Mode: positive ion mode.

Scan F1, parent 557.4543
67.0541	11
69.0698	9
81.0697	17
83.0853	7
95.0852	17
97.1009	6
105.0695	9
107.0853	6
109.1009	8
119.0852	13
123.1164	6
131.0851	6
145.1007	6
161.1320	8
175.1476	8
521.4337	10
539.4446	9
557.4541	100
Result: Neutral losses: H2O to 539.4446, 2 H2O to 521.4337. Fragments with one fitting formula: 161.1320 C12H17+, 145.1007 C11H13+, 131.0851 C10H11+, 123.1164 C9H15+, 119.0852 C9H11+, 109.1009 C8H13+, 107.0853 C8H11+, 105.0695 C8H9+, 97.1009 C7H13+, 95.0852 C7H11+, 83.0853 C6H11+, 81.0697 C6H9+, 69.0698 C5H9+, 67.0541 C5H7+. Elutes at 6.6 min.

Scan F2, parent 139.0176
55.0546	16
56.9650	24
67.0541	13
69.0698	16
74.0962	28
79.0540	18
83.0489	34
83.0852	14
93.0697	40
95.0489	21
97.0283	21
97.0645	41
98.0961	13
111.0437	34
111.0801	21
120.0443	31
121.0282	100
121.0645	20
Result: Probably not a sample metabolite as such: calcium adduct ion, CaC4H7N2O+. This scan alone may not settle the call. Elutes at 6.7 min.

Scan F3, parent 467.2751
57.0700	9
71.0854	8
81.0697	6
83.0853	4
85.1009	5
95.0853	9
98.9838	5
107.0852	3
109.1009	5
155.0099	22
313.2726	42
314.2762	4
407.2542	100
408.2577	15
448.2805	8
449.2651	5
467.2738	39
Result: Neutral losses: C2H4O2 to 407.2542. Tentative formulas, best first: C22H44O8P+ (85% of fragment height); C27H40NaO5+ (85% of fragment height). The first would be C22H43O8P as [M+H]+. Under C22H44O8P+: peaks explained: 449.2651 C22H42O7P+, 407.2542 C20H40O6P+, 313.2726 C19H37O3+, 155.0099 C3H8O5P+, 109.1009 C8H13+, 98.9838 H4O4P+, 95.0853 C7H11+, 85.1009 C6H13+, 81.0697 C6H9+, 71.0854 C5H11+, 57.0700 C4H9+. Elutes at 6.7 min.

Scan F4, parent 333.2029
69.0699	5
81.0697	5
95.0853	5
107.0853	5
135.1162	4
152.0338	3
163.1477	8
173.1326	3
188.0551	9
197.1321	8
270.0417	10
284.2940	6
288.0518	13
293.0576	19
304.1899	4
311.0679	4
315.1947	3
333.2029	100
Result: Ion formula probably C18H30NaO4+. This scan alone may not settle the call. Elutes at 6.4 min.

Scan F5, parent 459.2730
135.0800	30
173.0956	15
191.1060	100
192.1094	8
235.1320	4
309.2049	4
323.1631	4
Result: Likely CCCCOCCOCC(O)COc1ccc(C(C)(C)c2ccc(OCC3CO3)cc2)cc1 (C27H38O6, [M+H]+). Elutes at 6.7 min.
Structure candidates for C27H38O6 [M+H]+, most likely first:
CCCCOCCOCC(O)COc1ccc(C(C)(C)c2ccc(OCC3CO3)cc2)cc1 71%
other 29%
Fragment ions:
135.0800: C9H11O+
173.0956: C12H13O+
191.1060: C12H15O2+ (piece *C(C)(C)c1ccc(OCC2CO2)cc1)
235.1320: C14H19O3+

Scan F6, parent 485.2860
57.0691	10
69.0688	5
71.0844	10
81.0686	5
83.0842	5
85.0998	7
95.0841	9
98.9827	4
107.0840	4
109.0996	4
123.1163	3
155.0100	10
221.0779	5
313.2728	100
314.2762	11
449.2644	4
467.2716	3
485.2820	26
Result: A weak lead: LPG 16:0, C22H45O9P, [M+H]+. This scan alone may not settle the call. Elutes at 6.7 min.
Fragment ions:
57.0691: C4H9+
69.0688: C5H9+
71.0844: C5H11+
155.0100: C3H8O5P+
313.2728: C19H37O3+ (C3H9O6P lost)
485.2820: precursor

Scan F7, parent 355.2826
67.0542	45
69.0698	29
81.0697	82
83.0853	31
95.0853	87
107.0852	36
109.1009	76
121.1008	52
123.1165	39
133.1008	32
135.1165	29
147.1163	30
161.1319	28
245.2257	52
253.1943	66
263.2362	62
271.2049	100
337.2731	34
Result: C21H39O4+; most likely C21H38O4 as [M+H]+. No structure assigned. Elutes at 6.7 min.
Fragment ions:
67.0542: C5H7+
69.0698: C5H9+
81.0697: C6H9+
83.0853: C6H11+
95.0853: C7H11+
107.0852: C8H11+
109.1009: C8H13+
123.1165: C9H15+
133.1008: C10H13+
135.1165: C10H15+
147.1163: C11H15+
161.1319: C12H17+ (C9H22O4 lost)
245.2257: C18H29+ (C3H10O4 lost)
253.1943: C19H25+ (C2H14O4 lost)
263.2362: C18H31O+ (C3H8O3 lost)
271.2049: C19H27O+ (C2H12O3 lost)
337.2731: C21H37O3+ (H2O lost)

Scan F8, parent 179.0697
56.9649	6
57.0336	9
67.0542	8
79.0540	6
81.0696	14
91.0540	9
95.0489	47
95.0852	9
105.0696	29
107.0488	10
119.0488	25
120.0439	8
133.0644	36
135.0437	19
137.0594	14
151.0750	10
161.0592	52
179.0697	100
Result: C10H11O3+; most likely C10H10O3 as [M+H]+. No structure assigned. Elutes at 6.5 min.
Fragment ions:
57.0336: C3H5O+ (C7H6O2 lost)
67.0542: C5H7+ (C5H4O3 lost)
79.0540: C6H7+ (C4H4O3 lost)
81.0696: C6H9+ (C4H2O3 lost)
91.0540: C7H7+ (C3H4O3 lost)
95.0489: C6H7O+ (C4H4O2 lost)
95.0852: C7H11+ (C3O3 lost)
105.0696: C8H9+ (C2H2O3 lost)
107.0488: C7H7O+ (C3H4O2 lost)
119.0488: C8H7O+ (C2H4O2 lost)
133.0644: C9H9O+ (CH2O2 lost)
135.0437: C8H7O2+ (C2H4O lost)
137.0594: C8H9O2+ (C2H2O lost)
151.0750: C9H11O2+ (CO lost)
161.0592: C10H9O2+ (H2O lost)
179.0697: precursor

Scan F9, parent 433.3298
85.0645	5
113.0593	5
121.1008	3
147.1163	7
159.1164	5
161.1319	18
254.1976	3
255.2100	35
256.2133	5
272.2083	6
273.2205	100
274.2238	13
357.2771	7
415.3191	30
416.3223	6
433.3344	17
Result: Tentatively Barbourgenin, CC1C2C(CC3C4CCC5CC(O)CCC5(C)C4CCC32C)OC12CCC(CO)CO2 or a related isomer (C27H44O4, [M+H]+). Elutes at 6.5 min.
Fragment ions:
85.0645: C5H9O+
113.0593: C6H9O2+
147.1163: C11H15+
159.1164: C12H15+
161.1319: C12H17+
255.2100: C19H27+ (C8H18O4 lost)
273.2205: C19H29O+ (C8H16O3 lost)
357.2771: C24H37O2+ (C3H8O2 lost)
415.3191: C27H43O3+ (H2O lost)
433.3344: precursor

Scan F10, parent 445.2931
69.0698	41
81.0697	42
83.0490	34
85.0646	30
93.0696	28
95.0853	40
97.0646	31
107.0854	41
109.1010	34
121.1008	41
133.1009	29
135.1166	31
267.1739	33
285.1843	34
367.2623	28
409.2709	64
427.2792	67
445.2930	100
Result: Ion formula probably C27H41O5+. Elutes at 6.6 min.
Fragment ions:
69.0698: C5H9+
81.0697: C6H9+
83.0490: C5H7O+
85.0646: C5H9O+
93.0696: C7H9+
95.0853: C7H11+
97.0646: C6H9O+
107.0854: C8H11+
109.1010: C8H13+
133.1009: C10H13+
135.1166: C10H15+
267.1739: C19H23O+ (C8H18O4 lost)
285.1843: C19H25O2+ (C8H16O3 lost)
367.2623: C25H35O2+ (C2H6O3 lost)
445.2930: precursor

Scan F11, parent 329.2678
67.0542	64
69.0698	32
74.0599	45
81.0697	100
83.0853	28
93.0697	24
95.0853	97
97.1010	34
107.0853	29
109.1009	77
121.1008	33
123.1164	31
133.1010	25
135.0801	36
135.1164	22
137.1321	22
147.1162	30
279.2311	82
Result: C19H37O4+; most likely C19H36O4 as [M+H]+. No structure assigned. Elutes at 6.5 min.
Fragment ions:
67.0542: C5H7+
69.0698: C5H9+
81.0697: C6H9+
83.0853: C6H11+
93.0697: C7H9+
95.0853: C7H11+
97.1010: C7H13+
107.0853: C8H11+
109.1009: C8H13+
123.1164: C9H15+
133.1010: C10H13+ (C9H24O4 lost)
135.0801: C9H11O+ (C10H26O3 lost)
135.1164: C10H15+ (C9H22O4 lost)
137.1321: C10H17+ (C9H20O4 lost)
147.1162: C11H15+ (C8H22O4 lost)
279.2311: C18H31O2+ (CH6O2 lost)

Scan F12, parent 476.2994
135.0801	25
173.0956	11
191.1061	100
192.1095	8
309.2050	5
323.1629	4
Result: Likely CCCCOCCOCC(O)COc1ccc(C(C)(C)c2ccc(OCC3CO3)cc2)cc1 (C27H38O6, [M+NH4]+). Likely class: Benzene and substituted derivatives. Elutes at 6.8 min.
Structure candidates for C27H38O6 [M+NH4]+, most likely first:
CCCCOCCOCC(O)COc1ccc(C(C)(C)c2ccc(OCC3CO3)cc2)cc1 78%
other 22%
Fragment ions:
135.0801: C9H11O+
173.0956: C12H13O+
191.1061: C12H15O2+ (piece *C(C)(C)c1ccc(OCC2CO2)cc1)
309.2050: C18H29O4+ (piece *C(C)(C)c1ccc(OCC(O)COCCOCCCC)cc1)

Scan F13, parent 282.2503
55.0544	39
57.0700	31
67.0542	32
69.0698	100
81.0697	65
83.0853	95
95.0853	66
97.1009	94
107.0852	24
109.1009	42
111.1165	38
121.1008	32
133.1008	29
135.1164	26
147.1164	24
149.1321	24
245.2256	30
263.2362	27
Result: The ion is C18H33O2+. What was isolated is the M+1 isotope of that ion. Elutes at 6.6 min.

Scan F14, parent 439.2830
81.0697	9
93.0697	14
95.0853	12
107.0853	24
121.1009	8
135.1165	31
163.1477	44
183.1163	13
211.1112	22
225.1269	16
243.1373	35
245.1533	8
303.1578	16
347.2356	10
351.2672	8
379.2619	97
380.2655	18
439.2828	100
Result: The ion is C28H39O4+. This scan alone may not settle the call. Elutes at 6.5 min.
Fragment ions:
81.0697: C6H9+
93.0697: C7H9+
95.0853: C7H11+
107.0853: C8H11+
135.1165: C10H15+
163.1477: C12H19+
183.1163: C14H15+
211.1112: C15H15O+
225.1269: C16H17O+
243.1373: C16H19O2+ (C12H20O2 lost)
245.1533: C16H21O2+ (C12H18O2 lost)
303.1578: C18H23O4+ (C10H16 lost)
347.2356: C25H31O+ (C3H8O3 lost)
351.2672: C25H35O+ (C3H4O3 lost)
379.2619: C26H35O2+ (C2H4O2 lost)
439.2828: precursor

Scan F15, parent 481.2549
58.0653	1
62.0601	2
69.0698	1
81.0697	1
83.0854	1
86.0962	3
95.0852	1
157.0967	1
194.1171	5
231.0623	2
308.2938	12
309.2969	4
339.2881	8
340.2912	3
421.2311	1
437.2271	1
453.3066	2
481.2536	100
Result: Fragments with one fitting formula: 157.0967 C7H13N2O2+, 95.0852 C7H11+, 86.0962 C5H12N+, 83.0854 C6H11+, 81.0697 C6H9+, 69.0698 C5H9+, 62.0601 C2H8NO+, 58.0653 C3H8N+. Elutes at 6.7 min.

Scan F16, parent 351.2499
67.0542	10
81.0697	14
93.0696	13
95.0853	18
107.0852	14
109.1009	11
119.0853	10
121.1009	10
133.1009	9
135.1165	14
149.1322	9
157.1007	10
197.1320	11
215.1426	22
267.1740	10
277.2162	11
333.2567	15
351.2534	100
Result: Fragments with one fitting formula: 149.1322 C11H17+, 135.1165 C10H15+, 133.1009 C10H13+, 119.0853 C9H11+, 109.1009 C8H13+, 107.0852 C8H11+, 95.0853 C7H11+, 93.0696 C7H9+, 81.0697 C6H9+, 67.0542 C5H7+. Elutes at 6.5 min.

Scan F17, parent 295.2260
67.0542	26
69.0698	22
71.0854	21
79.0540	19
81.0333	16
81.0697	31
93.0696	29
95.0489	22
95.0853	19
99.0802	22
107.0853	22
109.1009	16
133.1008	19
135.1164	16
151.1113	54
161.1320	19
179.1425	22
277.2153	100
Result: A weak lead: FA 18:3;O, C18H30O3, [M+H]+. Elutes at 6.8 min.
Fragment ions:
67.0542: C5H7+
69.0698: C5H9+
71.0854: C5H11+
79.0540: C6H7+
81.0333: C5H5O+
81.0697: C6H9+
93.0696: C7H9+
95.0489: C6H7O+
95.0853: C7H11+
99.0802: C6H11O+ (C12H20O2 lost)
107.0853: C8H11+ (C10H20O3 lost)
109.1009: C8H13+ (C10H18O3 lost)
133.1008: C10H13+ (C8H18O3 lost)
135.1164: C10H15+ (C8H16O3 lost)
151.1113: C10H15O+ (C8H16O2 lost)
161.1320: C12H17+ (C6H14O3 lost)
179.1425: C12H19O+ (C6H12O2 lost)
277.2153: C18H29O2+ (H2O lost)

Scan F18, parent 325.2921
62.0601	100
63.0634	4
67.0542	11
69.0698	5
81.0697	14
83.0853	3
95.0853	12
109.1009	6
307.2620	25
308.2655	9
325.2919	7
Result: Probably NAE 18:2, C20H37NO2, as [M+H]+. What was isolated is the M+1 isotope of that ion. Elutes at 6.7 min.

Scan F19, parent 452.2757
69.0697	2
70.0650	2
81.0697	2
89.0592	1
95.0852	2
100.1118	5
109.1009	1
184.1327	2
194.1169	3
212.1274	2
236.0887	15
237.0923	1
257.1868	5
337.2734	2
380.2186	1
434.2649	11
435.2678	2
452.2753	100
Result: Likely Antibiotic PF 1052, CCC(C)C1C(=O)C(=C(O)C2C3C(C)CC(C)CC3C=CC2C2(C)OC2C)C(=O)N1C or a close isomer (C26H39NO4, [M+Na]+). Elutes at 6.7 min.
Structure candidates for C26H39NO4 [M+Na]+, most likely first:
Antibiotic PF 1052, CCC(C)C1C(=O)C(=C(O)C2C3C(C)CC(C)CC3C=CC2C2(C)OC2C)C(=O)N1C 30%
CC(C)CC1C(=O)C(=C(O)C2C3C(C)CC(C)CC3C=CC2C2(C)OC2C)C(=O)N1C 4%
Myceliothermophin F, CC=C(C)C1C(C)=CC2(C)CC(C)(O)CCC2C1C(=O)C1=CC(O)(CC(C)C)NC1=O 3%
other 63%
Fragment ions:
69.0697: C5H9+
70.0650: C4H8N+
81.0697: C6H9+
95.0852: C7H11+
100.1118: C6H14N+
109.1009: C8H13+
184.1327: C10H18NO2+
194.1169: C11H16NO2+
212.1274: C11H18NO3+
236.0887: C10H15NNaO4+
257.1868: C16H26NaO+ (C10H13NO3 lost)
337.2734: C21H37O3+ (C5H2NNaO lost)
380.2186: C22H31NNaO3+ (C4H8O lost)
434.2649: C26H37NNaO3+ (H2O lost)
452.2753: precursor

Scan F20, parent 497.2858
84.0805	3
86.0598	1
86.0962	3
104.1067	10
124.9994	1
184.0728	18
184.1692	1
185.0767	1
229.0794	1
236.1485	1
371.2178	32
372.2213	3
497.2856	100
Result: Fragments with one fitting formula: 104.1067 C5H14NO+, 86.0962 C5H12N+, 84.0805 C5H10N+. Elutes at 6.7 min.

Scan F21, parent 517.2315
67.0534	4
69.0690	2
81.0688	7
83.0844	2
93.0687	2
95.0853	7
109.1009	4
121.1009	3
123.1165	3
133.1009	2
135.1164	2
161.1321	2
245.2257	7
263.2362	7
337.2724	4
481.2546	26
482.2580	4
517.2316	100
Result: C27H39ClNaO6+; most likely C27H39ClO6 as [M+Na]+. No structure assigned. This scan alone may not settle the call. Elutes at 6.6 min.
Fragment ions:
67.0534: C5H7+
69.0690: C5H9+
81.0688: C6H9+
83.0844: C6H11+
93.0687: C7H9+
95.0853: C7H11+
109.1009: C8H13+
123.1165: C9H15+
133.1009: C10H13+
135.1164: C10H15+
161.1321: C12H17+
245.2257: C18H29+
263.2362: C18H31O+
337.2724: C21H37O3+ (C6H2ClNaO3 lost)
481.2546: C27H38NaO6+ (HCl lost)
517.2316: precursor

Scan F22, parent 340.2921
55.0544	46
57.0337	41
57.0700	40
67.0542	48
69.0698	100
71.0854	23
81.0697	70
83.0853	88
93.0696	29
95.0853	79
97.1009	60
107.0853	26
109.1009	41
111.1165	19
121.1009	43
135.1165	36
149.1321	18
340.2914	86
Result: Fragments with one fitting formula: 135.1165 C10H15+, 111.1165 C8H15+, 109.1009 C8H13+, 107.0853 C8H11+, 97.1009 C7H13+, 95.0853 C7H11+, 93.0696 C7H9+, 83.0853 C6H11+, 81.0697 C6H9+, 71.0854 C5H11+, 69.0698 C5H9+, 67.0542 C5H7+, 57.0700 C4H9+, 57.0337 C3H5O+, 55.0544 C4H7+. Elutes at 6.6 min.

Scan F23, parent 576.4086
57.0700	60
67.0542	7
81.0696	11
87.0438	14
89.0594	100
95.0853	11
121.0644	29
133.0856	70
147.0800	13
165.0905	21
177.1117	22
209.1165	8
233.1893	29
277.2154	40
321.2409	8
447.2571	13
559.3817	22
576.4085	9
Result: Tentatively Anapoe-X-114, CC(C)(C)CC(C)(C)c1ccc(OCCOCCOCCOCCOCCOCCOCCOCCO)cc1 (C30H54O9, [M+NH4]+). Elutes at 6.7 min.
Structure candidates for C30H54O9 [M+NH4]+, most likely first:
Anapoe-X-114, CC(C)(C)CC(C)(C)c1ccc(OCCOCCOCCOCCOCCOCCOCCOCCO)cc1 53%
CCCCCCCCc1ccc(OCCOCCOCCOCCOCCOCCOCCOCCO)cc1 11%
other 36%
Fragment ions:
57.0700: C4H9+
67.0542: C5H7+
81.0696: C6H9+
87.0438: C4H7O2+
89.0594: C4H9O2+
95.0853: C7H11+
121.0644: C8H9O+
133.0856: C6H13O3+
147.0800: C10H11O+
165.0905: C10H13O2+
177.1117: C8H17O4+
209.1165: C12H17O3+
233.1893: C16H25O+
277.2154: C18H29O2+
447.2571: C22H39O9+ (C8H19N lost)
559.3817: C30H55O9+ (NH3 lost)
576.4085: precursor

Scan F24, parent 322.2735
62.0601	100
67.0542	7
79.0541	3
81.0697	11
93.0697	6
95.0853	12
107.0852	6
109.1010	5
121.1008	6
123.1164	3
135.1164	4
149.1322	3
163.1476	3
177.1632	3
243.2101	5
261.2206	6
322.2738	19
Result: A weak lead: NAE 18:3, C20H35NO2, [M+H]+. Elutes at 6.6 min.
Fragment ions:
62.0601: C2H8NO+
67.0542: C5H7+
81.0697: C6H9+
93.0697: C7H9+
95.0853: C7H11+
107.0852: C8H11+
109.1010: C8H13+
135.1164: C10H15+ (C10H21NO2 lost)
243.2101: C18H27+ (C2H9NO2 lost)
261.2206: C18H29O+ (C2H7NO lost)
322.2738: precursor

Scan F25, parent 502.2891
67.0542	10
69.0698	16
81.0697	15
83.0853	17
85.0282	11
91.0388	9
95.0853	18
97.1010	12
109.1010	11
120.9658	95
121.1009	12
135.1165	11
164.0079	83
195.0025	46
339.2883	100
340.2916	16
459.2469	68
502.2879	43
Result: C23H46NNaO7P+; most likely C23H46NO7P as [M+Na]+. No structure assigned. Likely class: Glycerophospholipids. Elutes at 6.5 min.
Fragment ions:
67.0542: C5H7+
69.0698: C5H9+
81.0697: C6H9+
83.0853: C6H11+
85.0282: C4H5O2+
91.0388: C3H7O3+
95.0853: C7H11+
97.1010: C7H13+
109.1010: C8H13+
135.1165: C10H15+
164.0079: C2H8NNaO4P+
195.0025: C3H9NaO6P+
339.2883: C21H39O3+ (C2H7NNaO4P lost)
459.2469: C21H41NaO7P+ (C2H5N lost)
502.2879: precursor

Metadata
Organism: Alternaria
Instrument: Q Exactive
Study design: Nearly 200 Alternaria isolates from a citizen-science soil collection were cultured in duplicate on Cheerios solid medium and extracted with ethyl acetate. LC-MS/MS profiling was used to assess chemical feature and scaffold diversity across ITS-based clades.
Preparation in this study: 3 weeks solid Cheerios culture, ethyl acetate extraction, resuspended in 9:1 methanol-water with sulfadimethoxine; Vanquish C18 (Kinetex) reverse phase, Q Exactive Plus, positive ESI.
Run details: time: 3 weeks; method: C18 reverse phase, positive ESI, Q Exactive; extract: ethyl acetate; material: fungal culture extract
Title: Chemical and Genetic Fungal Diversity
Tags: LCMS, ALTERNARIA
Accession: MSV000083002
